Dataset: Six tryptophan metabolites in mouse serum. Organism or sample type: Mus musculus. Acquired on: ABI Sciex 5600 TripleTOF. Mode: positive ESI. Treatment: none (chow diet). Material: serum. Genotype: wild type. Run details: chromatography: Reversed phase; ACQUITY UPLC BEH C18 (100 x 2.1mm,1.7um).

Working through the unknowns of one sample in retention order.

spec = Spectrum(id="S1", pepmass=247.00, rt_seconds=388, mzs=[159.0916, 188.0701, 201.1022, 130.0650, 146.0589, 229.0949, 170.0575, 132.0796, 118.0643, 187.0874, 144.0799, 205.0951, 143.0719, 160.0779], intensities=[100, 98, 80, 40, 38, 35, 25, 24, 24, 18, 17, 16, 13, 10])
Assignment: Likely inorganic or metal-containing ion. A better scan would help confirm this. Confidence 0.78.

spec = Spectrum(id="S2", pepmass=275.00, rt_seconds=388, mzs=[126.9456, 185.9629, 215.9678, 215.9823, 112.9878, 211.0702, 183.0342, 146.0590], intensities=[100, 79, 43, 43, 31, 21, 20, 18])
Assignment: Likely inorganic or metal-containing ion. Confidence 0.80.

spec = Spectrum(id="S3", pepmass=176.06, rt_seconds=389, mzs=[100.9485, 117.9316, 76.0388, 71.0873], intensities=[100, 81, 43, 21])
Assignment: Likely inorganic or metal-containing ion. A better scan would help confirm this. Confidence 0.78.

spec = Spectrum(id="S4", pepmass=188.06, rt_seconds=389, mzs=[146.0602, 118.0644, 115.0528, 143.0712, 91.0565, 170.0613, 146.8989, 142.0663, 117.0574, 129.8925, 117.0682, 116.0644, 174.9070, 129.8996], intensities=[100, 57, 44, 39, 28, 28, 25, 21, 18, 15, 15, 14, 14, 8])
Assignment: Likely inorganic or metal-containing ion. A better scan would help confirm this. Confidence 0.78.

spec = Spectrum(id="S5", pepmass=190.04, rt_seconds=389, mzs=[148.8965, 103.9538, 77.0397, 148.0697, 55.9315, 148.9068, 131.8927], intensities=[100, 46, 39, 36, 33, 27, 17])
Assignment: Likely inorganic or metal-containing ion. A better scan would help confirm this. Confidence 0.78.

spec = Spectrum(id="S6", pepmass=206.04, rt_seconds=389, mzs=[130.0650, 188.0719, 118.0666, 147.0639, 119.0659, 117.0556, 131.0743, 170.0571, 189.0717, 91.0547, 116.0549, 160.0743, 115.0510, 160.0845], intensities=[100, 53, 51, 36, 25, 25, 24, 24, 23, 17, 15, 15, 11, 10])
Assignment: By mass alone: 130.0650 C9H8N+, 91.0547 C7H7+.

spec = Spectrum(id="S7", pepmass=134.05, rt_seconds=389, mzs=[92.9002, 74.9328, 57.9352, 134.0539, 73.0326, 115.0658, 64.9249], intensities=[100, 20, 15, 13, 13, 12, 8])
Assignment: Likely inorganic or metal-containing ion. Confidence 0.80.

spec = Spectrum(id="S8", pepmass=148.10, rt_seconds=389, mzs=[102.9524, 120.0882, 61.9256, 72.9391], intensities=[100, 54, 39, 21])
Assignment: Likely inorganic or metal-containing ion. A better scan would help confirm this. Confidence 0.78.

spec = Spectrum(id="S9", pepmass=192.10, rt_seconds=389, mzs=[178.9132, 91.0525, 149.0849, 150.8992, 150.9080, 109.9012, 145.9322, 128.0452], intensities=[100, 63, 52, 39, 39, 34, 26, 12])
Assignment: Likely inorganic or metal-containing ion. A better scan would help confirm this. Confidence 0.78.

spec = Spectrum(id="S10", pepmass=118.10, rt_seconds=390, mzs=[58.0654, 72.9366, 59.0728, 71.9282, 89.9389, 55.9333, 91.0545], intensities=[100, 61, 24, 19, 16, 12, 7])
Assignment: No annotation.

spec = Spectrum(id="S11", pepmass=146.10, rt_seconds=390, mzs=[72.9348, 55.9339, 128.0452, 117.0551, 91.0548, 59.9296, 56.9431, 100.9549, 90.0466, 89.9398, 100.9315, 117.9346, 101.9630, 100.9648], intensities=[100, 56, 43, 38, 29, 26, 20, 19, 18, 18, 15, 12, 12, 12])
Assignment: Likely inorganic or metal-containing ion. A better scan would help confirm this. Confidence 0.78.

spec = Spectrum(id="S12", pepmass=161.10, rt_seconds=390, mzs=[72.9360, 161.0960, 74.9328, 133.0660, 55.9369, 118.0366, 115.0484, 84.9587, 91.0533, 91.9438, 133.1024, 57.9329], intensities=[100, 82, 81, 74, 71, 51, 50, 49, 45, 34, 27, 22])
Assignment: Likely inorganic or metal-containing ion. A better scan would help confirm this. Confidence 0.78. The spectrum may be mixed.

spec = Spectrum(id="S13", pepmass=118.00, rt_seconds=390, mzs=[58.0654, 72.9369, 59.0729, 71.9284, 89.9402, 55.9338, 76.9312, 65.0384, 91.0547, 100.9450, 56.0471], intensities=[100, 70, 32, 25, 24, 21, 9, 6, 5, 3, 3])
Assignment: Likely inorganic or metal-containing ion. Confidence 0.80.

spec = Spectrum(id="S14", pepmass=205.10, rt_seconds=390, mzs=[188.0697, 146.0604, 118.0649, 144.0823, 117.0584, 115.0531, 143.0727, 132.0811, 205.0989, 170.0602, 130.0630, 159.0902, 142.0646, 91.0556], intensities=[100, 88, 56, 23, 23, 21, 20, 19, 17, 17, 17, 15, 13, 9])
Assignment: No annotation.

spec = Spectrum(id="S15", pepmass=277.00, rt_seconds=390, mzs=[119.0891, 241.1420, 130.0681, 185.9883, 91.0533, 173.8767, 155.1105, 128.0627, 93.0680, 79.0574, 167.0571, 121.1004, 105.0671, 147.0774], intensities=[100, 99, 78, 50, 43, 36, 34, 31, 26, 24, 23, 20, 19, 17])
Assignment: Likely inorganic or metal-containing ion. A better scan would help confirm this. Confidence 0.78.

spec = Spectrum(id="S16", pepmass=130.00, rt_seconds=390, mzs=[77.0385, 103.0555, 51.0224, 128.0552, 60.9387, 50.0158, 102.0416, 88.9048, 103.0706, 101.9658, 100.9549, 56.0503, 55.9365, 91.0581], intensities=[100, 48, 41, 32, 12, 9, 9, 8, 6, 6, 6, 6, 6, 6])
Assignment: Likely inorganic or metal-containing ion. A better scan would help confirm this. Confidence 0.78.

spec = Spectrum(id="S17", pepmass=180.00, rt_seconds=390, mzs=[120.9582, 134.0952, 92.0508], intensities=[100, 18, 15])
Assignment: Likely inorganic or metal-containing ion. A better scan would help confirm this. Confidence 0.78.

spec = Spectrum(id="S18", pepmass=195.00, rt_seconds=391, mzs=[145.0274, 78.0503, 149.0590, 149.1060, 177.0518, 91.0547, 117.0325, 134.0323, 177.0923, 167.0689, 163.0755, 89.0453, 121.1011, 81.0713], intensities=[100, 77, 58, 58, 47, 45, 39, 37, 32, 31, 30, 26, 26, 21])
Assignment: Not annotated.

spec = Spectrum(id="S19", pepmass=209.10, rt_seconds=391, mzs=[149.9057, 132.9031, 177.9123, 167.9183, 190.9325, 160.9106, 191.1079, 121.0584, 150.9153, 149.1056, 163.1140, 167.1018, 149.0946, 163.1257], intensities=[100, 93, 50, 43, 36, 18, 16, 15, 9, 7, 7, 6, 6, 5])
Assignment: Likely inorganic or metal-containing ion. Confidence 0.80.

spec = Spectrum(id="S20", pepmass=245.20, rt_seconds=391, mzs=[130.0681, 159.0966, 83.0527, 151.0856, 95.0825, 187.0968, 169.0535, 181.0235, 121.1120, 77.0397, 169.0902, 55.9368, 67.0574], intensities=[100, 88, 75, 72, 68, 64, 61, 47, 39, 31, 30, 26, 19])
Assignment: Likely inorganic or metal-containing ion. A better scan would help confirm this. Confidence 0.78.

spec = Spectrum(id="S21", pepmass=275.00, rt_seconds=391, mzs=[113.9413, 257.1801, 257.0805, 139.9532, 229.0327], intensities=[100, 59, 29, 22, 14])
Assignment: Likely inorganic or metal-containing ion. A better scan would help confirm this. Confidence 0.78.

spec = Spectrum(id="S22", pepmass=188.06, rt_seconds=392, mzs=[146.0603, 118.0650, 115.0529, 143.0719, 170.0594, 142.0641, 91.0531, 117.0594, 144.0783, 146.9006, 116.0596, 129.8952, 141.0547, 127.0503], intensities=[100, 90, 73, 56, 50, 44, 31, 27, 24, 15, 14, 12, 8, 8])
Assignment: Likely inorganic or metal-containing ion. A better scan would help confirm this. Confidence 0.78.

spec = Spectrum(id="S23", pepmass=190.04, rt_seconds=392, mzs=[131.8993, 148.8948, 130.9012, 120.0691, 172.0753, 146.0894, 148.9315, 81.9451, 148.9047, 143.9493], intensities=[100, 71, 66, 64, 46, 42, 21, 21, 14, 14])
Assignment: Likely inorganic or metal-containing ion. A better scan would help confirm this. Confidence 0.78.

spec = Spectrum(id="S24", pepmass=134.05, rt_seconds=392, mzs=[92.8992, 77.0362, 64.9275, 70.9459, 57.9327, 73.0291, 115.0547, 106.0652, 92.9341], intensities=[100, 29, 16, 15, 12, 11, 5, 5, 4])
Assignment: Likely inorganic or metal-containing ion. Confidence 0.80.

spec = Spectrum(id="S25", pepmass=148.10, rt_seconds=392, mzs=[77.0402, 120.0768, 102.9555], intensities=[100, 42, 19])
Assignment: Likely inorganic or metal-containing ion. A better scan would help confirm this. Confidence 0.75.

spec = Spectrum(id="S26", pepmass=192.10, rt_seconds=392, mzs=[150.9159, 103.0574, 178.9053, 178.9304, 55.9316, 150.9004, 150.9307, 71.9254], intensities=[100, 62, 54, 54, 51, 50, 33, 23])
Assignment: Likely inorganic or metal-containing ion. A better scan would help confirm this. Confidence 0.78.

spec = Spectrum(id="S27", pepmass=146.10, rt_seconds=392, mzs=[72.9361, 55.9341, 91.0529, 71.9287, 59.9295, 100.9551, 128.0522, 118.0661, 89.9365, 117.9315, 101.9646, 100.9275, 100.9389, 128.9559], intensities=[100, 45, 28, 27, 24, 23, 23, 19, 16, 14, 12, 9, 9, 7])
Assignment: Likely inorganic or metal-containing ion. Confidence 0.80.

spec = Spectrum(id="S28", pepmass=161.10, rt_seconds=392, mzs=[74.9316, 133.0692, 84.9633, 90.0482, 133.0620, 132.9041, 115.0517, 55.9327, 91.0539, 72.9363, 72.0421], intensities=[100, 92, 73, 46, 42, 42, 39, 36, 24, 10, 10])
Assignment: Likely inorganic or metal-containing ion. A better scan would help confirm this. Confidence 0.78.

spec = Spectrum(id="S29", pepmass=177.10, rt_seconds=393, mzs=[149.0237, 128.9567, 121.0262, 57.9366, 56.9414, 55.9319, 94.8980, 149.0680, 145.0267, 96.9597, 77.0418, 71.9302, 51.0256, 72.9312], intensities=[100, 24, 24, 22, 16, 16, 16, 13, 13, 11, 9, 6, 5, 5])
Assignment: Likely inorganic or metal-containing ion. A better scan would help confirm this. Confidence 0.78.
